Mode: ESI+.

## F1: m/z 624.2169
369.1195 3
344.0051 2
317.1500 4
313.9503 2
289.1553 19
271.1440 4
233.0599 4
229.1331 4
207.0653 100 C11H11O4+
175.0391 22 C10H7O3+
162.0221 3
Annotation?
Tentative composition C25H38NO17+. Another ion of the same compound would help confirm this. Estimated probability 0.59. Elutes at 153 s.

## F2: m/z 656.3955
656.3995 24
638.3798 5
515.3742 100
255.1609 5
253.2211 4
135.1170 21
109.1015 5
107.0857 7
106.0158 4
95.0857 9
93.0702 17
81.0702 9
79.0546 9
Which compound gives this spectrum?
Small ions: 135.1170 C10H15+, 107.0857 C8H11+, 95.0857 C7H11+, 93.0702 C7H9+, 81.0702 C6H9+, 79.0546 C6H7+. No confident formula. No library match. Elutes at 309 s.

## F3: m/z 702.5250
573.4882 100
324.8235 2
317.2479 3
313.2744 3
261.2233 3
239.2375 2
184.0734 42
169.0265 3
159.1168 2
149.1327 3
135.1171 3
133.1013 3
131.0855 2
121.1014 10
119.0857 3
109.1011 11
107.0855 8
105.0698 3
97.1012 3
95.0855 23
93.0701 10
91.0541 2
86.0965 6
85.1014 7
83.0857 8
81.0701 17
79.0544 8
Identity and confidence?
Small ions: 121.1014 C9H13+, 109.1011 C8H13+, 107.0855 C8H11+, 95.0855 C7H11+, 93.0701 C7H9+, 86.0965 C5H12N+, 85.1014 C6H13+, 83.0857 C6H11+, 81.0701 C6H9+, 79.0544 C6H7+. No confident formula. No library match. Elutes at 311 s.

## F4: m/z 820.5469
761.3986 9
637.4078 60
361.1994 5 C14H34O8P+
321.1680 2
184.0734 100 C5H15NO4P+
137.0598 2
124.9997 7 C2H6O4P+
105.0699 6 C8H9+
86.0965 24 C5H12N+
Identity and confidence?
Likely the lipid PC 38:7;O (C46H78NO9P, [M+H]+). Estimated probability 0.83. Elutes at 327 s.

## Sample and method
Organism: Cucumis melo
Mass spectrometer: Q Exactive
Treatment: Bacillus FZB42
Material: leaf 1
Project: bacterized plants
MassIVE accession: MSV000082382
